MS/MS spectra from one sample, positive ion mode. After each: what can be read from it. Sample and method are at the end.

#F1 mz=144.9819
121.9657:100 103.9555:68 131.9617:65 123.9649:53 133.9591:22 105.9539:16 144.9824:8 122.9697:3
Likely inorganic or metal-containing ion. Estimated probability 0.80. tR 394 s.

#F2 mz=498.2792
313.2732:100[C19H37O3+] 314.2765:29 393.2384:27[C19H38O6P+] 480.2716:15[C22H43NO8P+] 326.2625:14 184.0688:11 498.2782:10[C22H45NO9P+ (precursor)] 481.2736:10 106.0500:10[C3H8NO3+] 165.0917:8[C10H13O2+] 155.0138:8 260.0521:8[C6H15NO8P+] 173.0202:8[C3H10O6P+] 394.2404:7 315.2744:6 242.0387:5
Likely the lipid LPS 16:0 (C22H44NO9P, [M+H]+). Estimated probability 0.72. tR 396 s.

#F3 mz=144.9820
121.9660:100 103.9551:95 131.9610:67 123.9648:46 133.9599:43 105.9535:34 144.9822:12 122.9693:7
Likely inorganic or metal-containing ion. Estimated probability 0.80. tR 373 s.

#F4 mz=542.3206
542.3209:100[C26H50NNaO7P+ (precursor)] 483.2484:30[C23H41NaO7P+] 104.1066:21[C5H14NO+] 146.9828:9 184.0720:9[C9H12O4+•] 337.2738:8[C21H37O3+] 165.0882:7[C8H14NaO2+] 484.2523:4 455.1678:3
Ion C26H50NNaO7P+, likely [M+Na]+ of C26H50NO7P; structure open. Class: Glycerophospholipids. Estimated probability 0.96. tR 391 s.

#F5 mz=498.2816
184.0739:100[C5H15NO4P+] 496.3385:50 124.9993:13[C2H6O4P+] 185.0778:11 313.2748:10[C19H37O3+] 393.2366:3 184.1060:3 480.2726:3 186.0768:3 252.2663:3 155.0147:3 478.3344:2 326.2648:2 299.1306:2 106.0497:2 496.4374:2
Tentatively the lipid LPS 16:0 (C22H44NO9P, [M+H]+). Estimated probability 0.66. tR 400 s.

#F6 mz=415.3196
397.3096:100[C27H41O2+] 415.3181:66[C27H43O3+ (precursor)] 413.2649:51 398.3120:34 395.2905:18 396.3014:13[C27H40O2+•] 145.1011:13[C11H13+] 173.1281:12 119.0838:10 213.1635:9[C16H21+] 157.0993:9 95.0835:9 241.1930:8 135.1186:8 227.1818:8 254.2025:8 171.1166:8[C13H15+] 167.1027:7 185.1332:7[C14H17+] 399.3161:7 159.1194:7 169.1020:7[C13H13+] 355.2678:7 255.2092:7[C19H27+] 239.1777:6 105.0683:6 147.1154:6 133.1002:6[C10H13+] 201.1648:6 357.2785:6[C24H37O2+] 199.1498:5 214.1689:5 289.2154:5[C19H29O2+] 107.0869:5 231.1741:5[C16H23O+] 379.2953:5
[M+H-2H2O]+ of C27H46O5; probably trihydroxycholestanoic acid, CC(CCCC(C)C1CCC2C3C(O)CC4CC(O)CCC4(C)C3CC(O)C12C)C(=O)O or a near isomer. A better scan would help confirm this. Estimated probability 0.73. tR 368 s.
Structure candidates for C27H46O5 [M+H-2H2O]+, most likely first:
trihydroxycholestanoic acid, CC(CCCC(C)C1CCC2C3C(O)CC4CC(O)CCC4(C)C3CC(O)C12C)C(=O)O (0.20)
CC(CCCC(C)C1CC(O)C2C3C(O)CC4CC(O)CCC4(C)C3CCC12C)C(=O)O (0.03)
CCC1C(O)C2C(CC(O)C3(C)C(C(C)CC(C)C(=O)O)CCC23)C2(C)CCC(O)CC12 (0.03)
something else (0.74)

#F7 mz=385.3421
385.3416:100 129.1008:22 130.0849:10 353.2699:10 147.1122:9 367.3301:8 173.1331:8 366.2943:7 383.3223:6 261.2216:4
The ion is C22H45N2O3+. tR 379 s.

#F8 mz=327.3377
327.3376:100[C20H43N2O+ (precursor)] 310.3102:32[C20H40NO+] 311.3148:6 256.2650:2 239.2327:1 257.2686:1 109.0978:1 312.3159:1 221.2275:1 123.1177:1 285.2776:1
The ion is C20H43N2O+. A better scan would help confirm this. Estimated probability 0.92. tR 399 s.
Structure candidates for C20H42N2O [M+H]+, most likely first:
N-(2-aminoethyl)octadecanamide, CCCCCCCCCCCCCCCCCC(=O)NCCN (0.10)
palmitoylputrescine, CCCCCCCCCCCCCCCC(=O)NCCCCN (0.10)
something else (0.80)

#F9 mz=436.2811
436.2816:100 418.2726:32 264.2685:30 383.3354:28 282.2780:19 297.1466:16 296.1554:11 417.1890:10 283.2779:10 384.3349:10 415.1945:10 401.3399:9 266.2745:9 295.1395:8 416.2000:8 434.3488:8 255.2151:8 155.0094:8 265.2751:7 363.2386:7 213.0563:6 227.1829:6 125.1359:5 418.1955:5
Ion formula probably C21H43NO6P+. A better scan would help confirm this. tR 380 s.

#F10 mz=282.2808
282.2796:100[C18H36NO+ (precursor)] 264.2677:13[C18H34N+] 252.2678:9[C17H34N+] 265.2562:2 109.0994:1 211.2037:1 191.1814:1 174.1373:1
Likely the lipid SPB 18:1;O2 (C18H37NO2, [M+H-H2O]+). Estimated probability 0.76. tR 369 s.

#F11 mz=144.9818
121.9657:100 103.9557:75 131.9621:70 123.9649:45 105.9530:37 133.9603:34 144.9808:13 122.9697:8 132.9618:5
Likely inorganic or metal-containing ion. Estimated probability 0.80. tR 393 s.

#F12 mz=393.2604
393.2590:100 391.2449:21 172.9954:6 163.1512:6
Ion formula probably C21H38NaO5+. tR 392 s.

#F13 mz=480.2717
337.2726:100[C21H37O3+] 308.2583:95[C19H34NO2+] 480.2749:44[C22H43NO8P+ (precursor)] 338.2740:35 309.2592:25 173.0190:24 155.0098:22[C3H8O5P+] 326.2682:18[C19H36NO3+] 478.2915:17 221.2276:14 98.9841:14[H4O4P+] 242.0431:12[C6H13NO7P+] 184.0687:10 306.2751:10 109.1015:9[C8H13+] 262.2549:8 263.2386:7 257.0927:7[C12H18O4P+] 462.2669:6 163.1490:5[C12H19+]
Ion formula probably C22H43NO8P+. Estimated probability 0.78. tR 372 s.

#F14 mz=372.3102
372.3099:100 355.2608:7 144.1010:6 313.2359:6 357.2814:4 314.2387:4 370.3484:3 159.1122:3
Ion formula probably C21H42NO4+. tR 383 s.

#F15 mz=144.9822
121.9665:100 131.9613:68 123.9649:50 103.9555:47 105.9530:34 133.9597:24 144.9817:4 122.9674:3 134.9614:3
Likely inorganic or metal-containing ion. Estimated probability 0.80. tR 379 s.

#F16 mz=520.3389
184.0734:100[C5H15NO4P+] 520.3405:28[C26H51NO7P+ (precursor)] 124.9996:7[C2H6O4P+] 185.0762:7 502.3343:4 264.2388:4 337.2766:3 263.2369:3 499.3190:3 186.0802:2 161.1354:2 245.2234:2 109.1007:2 149.1329:2 166.0611:2 518.3828:1
Ion C26H51NO7P+, likely [M+H]+ of C26H50NO7P; structure open. Estimated probability 0.95. tR 377 s.

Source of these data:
Source: Homo sapiens
MS platform: maXis
Study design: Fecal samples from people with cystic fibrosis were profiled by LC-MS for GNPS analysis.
Material: feces
Clinical group: cystic fibrosis
Dataset: CF Fecal study
Tags: cystic fibrosis, fecal
